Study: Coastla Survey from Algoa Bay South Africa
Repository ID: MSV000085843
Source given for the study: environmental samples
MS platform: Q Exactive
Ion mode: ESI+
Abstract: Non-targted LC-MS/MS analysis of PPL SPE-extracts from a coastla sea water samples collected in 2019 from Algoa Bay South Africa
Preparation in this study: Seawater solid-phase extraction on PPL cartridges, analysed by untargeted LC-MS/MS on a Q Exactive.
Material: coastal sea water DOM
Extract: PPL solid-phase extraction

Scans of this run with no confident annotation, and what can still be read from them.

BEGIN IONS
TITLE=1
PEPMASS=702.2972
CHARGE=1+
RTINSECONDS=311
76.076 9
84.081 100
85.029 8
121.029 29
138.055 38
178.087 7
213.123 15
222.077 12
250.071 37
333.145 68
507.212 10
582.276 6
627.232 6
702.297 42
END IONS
Fragments with one fitting formula: 138.055 C7H8NO2+, 85.029 C4H5O2+, 84.081 C5H10N+, 76.076 C3H10NO+. Commonly read as 84.081 (lysine or pipecolate immonium), though other structures fit.

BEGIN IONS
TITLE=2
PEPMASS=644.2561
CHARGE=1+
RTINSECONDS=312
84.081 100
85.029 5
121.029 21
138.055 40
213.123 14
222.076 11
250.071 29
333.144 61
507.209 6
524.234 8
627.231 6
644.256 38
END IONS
Fragments with one fitting formula: 138.055 C7H8NO2+, 84.081 C5H10N+. Commonly read as 84.081 (lysine or pipecolate immonium), though other structures fit.

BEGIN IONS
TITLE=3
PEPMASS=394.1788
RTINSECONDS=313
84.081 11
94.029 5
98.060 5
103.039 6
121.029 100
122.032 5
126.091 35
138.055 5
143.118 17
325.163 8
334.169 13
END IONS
Fragments with one fitting formula: 143.118 C7H15N2O+, 126.091 C7H12NO+, 103.039 C4H7O3+, 98.060 C5H8NO+, 94.029 C5H4NO+, 84.081 C5H10N+. Formula candidates: C19H28N3O4S+ (score 0.23, explains 67%).

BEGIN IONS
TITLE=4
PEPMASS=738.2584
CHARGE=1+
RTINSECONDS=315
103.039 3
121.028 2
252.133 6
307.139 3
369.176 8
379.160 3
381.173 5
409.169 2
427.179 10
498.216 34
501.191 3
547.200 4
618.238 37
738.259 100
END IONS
Fragments with one fitting formula: 103.039 C4H7O3+.

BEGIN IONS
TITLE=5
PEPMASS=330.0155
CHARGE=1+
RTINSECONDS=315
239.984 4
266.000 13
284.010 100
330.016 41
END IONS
Precursor loses CH2O2 to 284.010, CH2O2 + H2O to 266.000. Formula candidates: C12H9N3NaO5S+ (score 0.28, explains 90%).

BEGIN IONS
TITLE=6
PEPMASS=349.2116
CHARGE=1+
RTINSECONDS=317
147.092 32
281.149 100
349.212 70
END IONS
Ion C19H29N2O4+, likely [M+H]+ of C19H28N2O4; structure open.
Fragment ions: 349.212 C19H29N2O4+ (precursor) | 281.149 C14H21N2O4+ loss of C5H8 | 147.092 C9H11N2+

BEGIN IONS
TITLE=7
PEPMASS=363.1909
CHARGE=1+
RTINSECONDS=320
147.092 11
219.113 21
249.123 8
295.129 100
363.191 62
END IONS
Precursor loses C5H8 to 295.129. Formula candidates: C19H27N2O5+ (score 0.89, explains 100%). The first would be C19H26N2O5 as [M+H]+. Assuming C19H27N2O5+: fragments: 295.129 C14H19N2O5+, 249.123 C13H17N2O3+, 219.113 C12H15N2O2+, 147.092 C9H11N2+.

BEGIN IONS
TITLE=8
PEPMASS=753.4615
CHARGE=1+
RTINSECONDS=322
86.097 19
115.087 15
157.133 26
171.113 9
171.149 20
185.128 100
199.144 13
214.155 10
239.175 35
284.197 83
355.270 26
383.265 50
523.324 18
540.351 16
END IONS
Fragments with one fitting formula: 171.113 C8H15N2O2+, 157.133 C8H17N2O+, 115.087 C5H11N2O+, 86.097 C5H12N+. Commonly read as 86.097 (leucine or isoleucine immonium), though other structures fit.

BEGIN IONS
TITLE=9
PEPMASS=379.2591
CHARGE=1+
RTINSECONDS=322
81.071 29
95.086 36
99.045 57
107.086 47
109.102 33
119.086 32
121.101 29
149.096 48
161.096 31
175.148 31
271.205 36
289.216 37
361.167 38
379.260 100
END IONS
Best ion formula, uncertain: C21H35N2O4+. This ion alone may not settle the call.
Fragment ions: 379.260 C21H35N2O4+ (precursor) | 289.216 C19H29O2+ loss of C2H6N2O2 | 271.205 C19H27O+ | 175.148 C13H19+ | 161.096 C11H13O+ | 149.096 C10H13O+ | 121.101 C9H13+ | 119.086 C9H11+ | 109.102 C8H13+ | 107.086 C8H11+ | 99.045 C5H7O2+ | 95.086 C7H11+ | 81.071 C6H9+

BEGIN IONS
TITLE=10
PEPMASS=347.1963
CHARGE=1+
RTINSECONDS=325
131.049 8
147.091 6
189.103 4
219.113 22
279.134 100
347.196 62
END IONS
Best ion formula, uncertain: C19H27N2O4+.
Fragment ions: 347.196 C19H27N2O4+ (precursor) | 279.134 C14H19N2O4+ loss of C5H8 | 219.113 C12H15N2O2+ | 189.103 C11H13N2O+ | 147.091 C9H11N2+ | 131.049 C9H7O+

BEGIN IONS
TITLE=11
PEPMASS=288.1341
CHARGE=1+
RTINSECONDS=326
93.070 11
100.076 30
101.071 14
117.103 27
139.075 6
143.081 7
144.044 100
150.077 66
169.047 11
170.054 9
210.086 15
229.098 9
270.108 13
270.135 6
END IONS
Best ion formula, uncertain: C15H18N3O3+.
Fragment ions: 229.098 C13H13N2O2+ loss of C2H5NO | 144.044 C9H6NO+ | 143.081 C6H11N2O2+ | 139.075 C8H11O2+ | 117.103 C5H13N2O+ | 101.071 C4H9N2O+ | 100.076 C5H10NO+ | 93.070 C7H9+

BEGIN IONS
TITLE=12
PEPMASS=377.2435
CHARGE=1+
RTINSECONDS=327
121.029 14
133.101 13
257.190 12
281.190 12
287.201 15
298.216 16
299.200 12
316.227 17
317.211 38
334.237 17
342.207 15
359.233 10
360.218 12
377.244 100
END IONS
Precursor loses NH3 to 360.218, H2O to 359.233, H2O + NH3 to 342.207. Fragments with one fitting formula: 133.101 C10H13+.

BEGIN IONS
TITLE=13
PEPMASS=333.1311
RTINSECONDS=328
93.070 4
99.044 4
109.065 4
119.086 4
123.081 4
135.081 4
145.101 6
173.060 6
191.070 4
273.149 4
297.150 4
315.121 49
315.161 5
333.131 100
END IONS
Best ion formula, uncertain: C16H22NaO6+.
Fragment ions: 333.131 C16H22NaO6+ (precursor) | 315.121 C16H20NaO5+ loss of H2O | 191.070 C11H11O3+ | 173.060 C11H9O2+ | 145.101 C11H13+ | 135.081 C9H11O+ | 123.081 C8H11O+ | 119.086 C9H11+ | 109.065 C7H9O+ | 99.044 C5H7O2+ | 93.070 C7H9+

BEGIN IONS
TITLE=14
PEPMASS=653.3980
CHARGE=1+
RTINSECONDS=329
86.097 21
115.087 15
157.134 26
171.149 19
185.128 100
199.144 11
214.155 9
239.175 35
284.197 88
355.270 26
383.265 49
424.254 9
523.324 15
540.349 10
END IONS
Fragments with one fitting formula: 157.134 C8H17N2O+, 115.087 C5H11N2O+, 86.097 C5H12N+. Commonly read as 86.097 (leucine or isoleucine immonium), though other structures fit.

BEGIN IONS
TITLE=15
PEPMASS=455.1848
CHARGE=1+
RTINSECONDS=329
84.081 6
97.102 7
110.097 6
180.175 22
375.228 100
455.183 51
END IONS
Fragments with one fitting formula: 110.097 C7H12N+, 97.102 C7H13+, 84.081 C5H10N+. Formula candidates: C21H31N2O7S+ (score 0.20, explains 84%).

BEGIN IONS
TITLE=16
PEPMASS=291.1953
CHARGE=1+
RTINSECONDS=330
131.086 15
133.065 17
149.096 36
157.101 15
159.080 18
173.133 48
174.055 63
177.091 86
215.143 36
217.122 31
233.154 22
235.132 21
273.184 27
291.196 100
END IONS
Ion formula C18H27O3+; adduct and structure open. This scan alone may not settle the call.
Fragment ions: 291.196 C18H27O3+ (precursor) | 233.154 C15H21O2+ loss of C3H6O | 217.122 C14H17O2+ loss of C4H10O | 215.143 C15H19O+ loss of C3H8O2 | 177.091 C11H13O2+ | 173.133 C13H17+ | 159.080 C11H11O+ | 157.101 C12H13+ | 149.096 C10H13O+ | 133.065 C9H9O+ | 131.086 C10H11+

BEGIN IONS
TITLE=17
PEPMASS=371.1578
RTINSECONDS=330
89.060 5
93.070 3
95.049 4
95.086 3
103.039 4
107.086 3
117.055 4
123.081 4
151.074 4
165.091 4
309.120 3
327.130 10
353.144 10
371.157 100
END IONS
Ion C18H24N2NaO5+, likely [M+Na]+ of C18H24N2O5; structure open. Likely class: Carboxylic acids and derivatives. This ion alone may not settle the call.
Fragment ions: 371.157 C18H24N2NaO5+ (precursor) | 165.091 C10H13O2+ | 151.074 C7H12NaO2+ | 123.081 C8H11O+ | 117.055 C5H9O3+ | 107.086 C8H11+ | 103.039 C4H7O3+ | 95.086 C7H11+ | 95.049 C6H7O+ | 93.070 C7H9+

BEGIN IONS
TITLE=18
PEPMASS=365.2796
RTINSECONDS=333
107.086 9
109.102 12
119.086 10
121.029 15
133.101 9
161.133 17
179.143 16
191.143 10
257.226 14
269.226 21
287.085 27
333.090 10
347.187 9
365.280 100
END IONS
Fragments with one fitting formula: 161.133 C12H17+, 133.101 C10H13+, 119.086 C9H11+, 109.102 C8H13+, 107.086 C8H11+.

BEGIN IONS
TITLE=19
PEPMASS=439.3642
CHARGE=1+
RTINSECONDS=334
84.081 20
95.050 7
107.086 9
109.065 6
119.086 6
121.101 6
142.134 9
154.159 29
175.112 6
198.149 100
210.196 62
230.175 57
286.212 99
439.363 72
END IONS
Fragments with one fitting formula: 154.159 C10H20N+, 142.134 C7H16N3+, 121.101 C9H13+, 119.086 C9H11+, 109.065 C7H9O+, 107.086 C8H11+, 95.050 C6H7O+, 84.081 C5H10N+. Commonly read as 84.081 (lysine or pipecolate immonium), though other structures fit. Formula candidates: C24H47N4O3+ (score 0.45, explains 95%).

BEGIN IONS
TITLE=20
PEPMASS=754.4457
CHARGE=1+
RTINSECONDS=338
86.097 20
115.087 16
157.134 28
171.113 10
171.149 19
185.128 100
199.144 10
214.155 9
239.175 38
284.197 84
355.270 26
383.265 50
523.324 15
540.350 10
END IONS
Fragments with one fitting formula: 171.149 C9H19N2O+, 171.113 C8H15N2O2+, 157.134 C8H17N2O+, 115.087 C5H11N2O+, 86.097 C5H12N+. Commonly read as 86.097 (leucine or isoleucine immonium), though other structures fit.

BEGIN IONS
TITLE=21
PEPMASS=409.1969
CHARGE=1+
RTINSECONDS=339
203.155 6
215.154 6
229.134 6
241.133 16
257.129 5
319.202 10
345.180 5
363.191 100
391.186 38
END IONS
Ion C20H29N2O7+, likely [M+H]+ of C20H28N2O7; structure open.
Fragment ions: 363.191 C19H27N2O5+ loss of CH2O2 | 319.202 C18H27N2O3+ loss of C2H2O4 | 257.129 C15H17N2O2+ | 241.133 C15H17N2O+ | 229.134 C14H17N2O+ | 215.154 C14H19N2+ | 203.155 C13H19N2+

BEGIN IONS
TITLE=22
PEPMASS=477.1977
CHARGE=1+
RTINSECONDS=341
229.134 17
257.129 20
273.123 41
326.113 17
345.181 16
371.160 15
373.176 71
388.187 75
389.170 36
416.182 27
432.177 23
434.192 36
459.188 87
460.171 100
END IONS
Best ion formula, uncertain: C22H29N4O8+.
Fragment ions: 460.171 C22H26N3O8+ loss of NH3 | 459.188 C22H27N4O7+ loss of H2O | 434.192 C21H28N3O7+ loss of HNCO | 432.177 C21H26N3O7+ loss of CH3NO | 416.182 C21H26N3O6+ loss of CH3NO2 | 389.170 C20H25N2O6+ loss of C2H4N2O2 | 388.187 C20H26N3O5+ loss of C2H3NO3 | 373.176 C20H25N2O5+ | 371.160 C20H23N2O5+ | 345.181 C19H25N2O4+ | 326.113 C17H16N3O4+ | 273.123 C15H17N2O3+ | 257.129 C15H17N2O2+ | 229.134 C14H17N2O+

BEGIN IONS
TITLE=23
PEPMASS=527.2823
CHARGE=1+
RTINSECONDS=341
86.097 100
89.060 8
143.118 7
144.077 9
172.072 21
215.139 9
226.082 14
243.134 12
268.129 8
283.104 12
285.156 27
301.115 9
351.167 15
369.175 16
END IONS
Fragments with one fitting formula: 172.072 C6H10N3O3+, 144.077 C5H10N3O2+, 143.118 C7H15N2O+, 89.060 C4H9O2+, 86.097 C5H12N+. Commonly read as 86.097 (leucine or isoleucine immonium), though other structures fit. Formula candidates: C23H39N6O8+ (score 0.18, explains 94%).

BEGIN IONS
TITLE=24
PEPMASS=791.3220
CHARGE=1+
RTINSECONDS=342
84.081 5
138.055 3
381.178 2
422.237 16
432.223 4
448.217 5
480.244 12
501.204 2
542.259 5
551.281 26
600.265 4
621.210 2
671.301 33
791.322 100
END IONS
Fragments with one fitting formula: 138.055 C7H8NO2+, 84.081 C5H10N+.

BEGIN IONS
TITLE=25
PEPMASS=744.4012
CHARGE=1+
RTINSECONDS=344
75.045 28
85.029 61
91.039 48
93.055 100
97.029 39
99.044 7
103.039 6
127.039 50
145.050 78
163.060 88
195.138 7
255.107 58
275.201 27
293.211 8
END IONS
Fragments with one fitting formula: 127.039 C6H7O3+, 103.039 C4H7O3+, 99.044 C5H7O2+, 97.029 C5H5O2+, 93.055 C3H9O3+, 91.039 C3H7O3+, 85.029 C4H5O2+, 75.045 C3H7O2+.

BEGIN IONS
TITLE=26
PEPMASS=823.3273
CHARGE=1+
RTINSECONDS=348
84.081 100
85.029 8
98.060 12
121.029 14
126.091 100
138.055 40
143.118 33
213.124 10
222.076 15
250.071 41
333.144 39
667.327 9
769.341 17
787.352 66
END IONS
Precursor loses HCl to 787.352. Fragments with one fitting formula: 143.118 C7H15N2O+, 138.055 C7H8NO2+, 126.091 C7H12NO+, 98.060 C5H8NO+, 84.081 C5H10N+. Commonly read as 84.081 (lysine or pipecolate immonium), though other structures fit.

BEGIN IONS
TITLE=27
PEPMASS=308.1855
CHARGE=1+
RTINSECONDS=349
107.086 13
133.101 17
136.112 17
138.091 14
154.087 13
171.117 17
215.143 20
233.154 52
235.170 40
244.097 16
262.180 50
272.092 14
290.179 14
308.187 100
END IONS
Ion C17H26NO4+, likely [M+H]+ of C17H25NO4; structure open.
Fragment ions: 308.187 C17H26NO4+ (precursor) | 262.180 C16H24NO2+ loss of CH2O2 | 235.170 C15H23O2+ loss of C2H3NO2 | 233.154 C15H21O2+ loss of C2H5NO2 | 215.143 C15H19O+ loss of C2H7NO3 | 171.117 C13H15+ | 154.087 C8H12NO2+ | 138.091 C8H12NO+ | 136.112 C9H14N+ | 133.101 C10H13+ | 107.086 C8H11+

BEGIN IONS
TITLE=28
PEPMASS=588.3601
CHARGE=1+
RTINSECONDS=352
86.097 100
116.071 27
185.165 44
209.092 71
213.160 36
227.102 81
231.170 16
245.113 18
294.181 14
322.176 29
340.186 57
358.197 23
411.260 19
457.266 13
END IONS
Fragments with one fitting formula: 116.071 C5H10NO2+, 86.097 C5H12N+. Commonly read as 86.097 (leucine or isoleucine immonium), though other structures fit.

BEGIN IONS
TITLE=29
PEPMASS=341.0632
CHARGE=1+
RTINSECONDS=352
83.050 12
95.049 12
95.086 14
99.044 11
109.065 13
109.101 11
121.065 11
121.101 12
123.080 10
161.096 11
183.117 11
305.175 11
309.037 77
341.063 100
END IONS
Best ion formula, uncertain: C16H14NaO7+.
Fragment ions: 341.063 C16H14NaO7+ (precursor) | 309.037 C15H10NaO6+ loss of CH4O | 123.080 C8H11O+ | 121.065 C8H9O+ | 109.065 C7H9O+ | 99.044 C5H7O2+ | 95.049 C6H7O+ | 83.050 C5H7O+
